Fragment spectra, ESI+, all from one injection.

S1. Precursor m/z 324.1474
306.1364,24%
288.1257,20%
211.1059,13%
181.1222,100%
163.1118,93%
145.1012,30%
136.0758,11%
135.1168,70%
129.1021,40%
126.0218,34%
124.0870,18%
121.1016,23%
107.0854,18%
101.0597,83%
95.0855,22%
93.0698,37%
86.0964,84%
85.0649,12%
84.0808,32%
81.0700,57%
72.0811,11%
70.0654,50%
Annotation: Losses from the precursor: H2O to 306.1364, 2 H2O to 288.1257. Ranked ion formulas (unconfirmed): C13H26NO6S+ (92% of fragment height). If right, neutral C13H25NO6S, [M+H]+. Under C13H26NO6S+: assigned ions: 306.1364 C13H24NO5S+, 288.1257 C13H22NO4S+, 181.1222 C11H17O2+, 163.1118 C11H15O+, 145.1012 C11H13+, 136.0758 C8H10NO+, 135.1168 C10H15+, 126.0218 C2H8NO3S+, 121.1016 C9H13+, 107.0854 C8H11+, 101.0597 C5H9O2+, 95.0855 C7H11+, 93.0698 C7H9+, 86.0964 C5H12N+, 85.0649 C5H9O+, 84.0808 C5H10N+, 81.0700 C6H9+, 72.0811 C4H10N+, 70.0654 C4H8N+. tR 1.7 min.

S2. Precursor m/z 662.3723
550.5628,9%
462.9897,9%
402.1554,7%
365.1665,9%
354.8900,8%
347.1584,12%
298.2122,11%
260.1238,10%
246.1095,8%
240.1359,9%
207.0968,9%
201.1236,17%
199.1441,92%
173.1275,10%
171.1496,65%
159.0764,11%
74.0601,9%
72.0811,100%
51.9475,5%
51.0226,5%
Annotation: Small ions: 171.1496 C9H19N2O+, 159.0764 C6H11N2O3+, 74.0601 C3H8NO+, 72.0811 C4H10N+, 51.0226 C4H3+. tR 1.4 min.

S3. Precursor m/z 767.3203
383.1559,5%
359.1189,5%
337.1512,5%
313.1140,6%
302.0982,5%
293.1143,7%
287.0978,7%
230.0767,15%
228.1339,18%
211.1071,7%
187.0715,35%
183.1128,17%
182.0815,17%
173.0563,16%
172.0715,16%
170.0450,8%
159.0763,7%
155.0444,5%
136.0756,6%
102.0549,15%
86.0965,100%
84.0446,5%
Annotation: Small ions: 172.0715 C6H10N3O3+, 159.0763 C6H11N2O3+, 136.0756 C8H10NO+, 102.0549 C4H8NO2+, 86.0965 C5H12N+, 84.0446 C4H6NO+. Commonly read as 86.0965 (leucine or isoleucine immonium), though other structures fit. tR 1.5 min.

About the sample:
Source given for the study: environmental samples
Instrument: Q Exactive
Preparation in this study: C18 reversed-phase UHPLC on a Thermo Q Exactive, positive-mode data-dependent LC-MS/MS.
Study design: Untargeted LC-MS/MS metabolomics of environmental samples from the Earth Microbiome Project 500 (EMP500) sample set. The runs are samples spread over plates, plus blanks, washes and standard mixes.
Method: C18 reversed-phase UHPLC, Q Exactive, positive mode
Title: EMP 500 Metabolomics
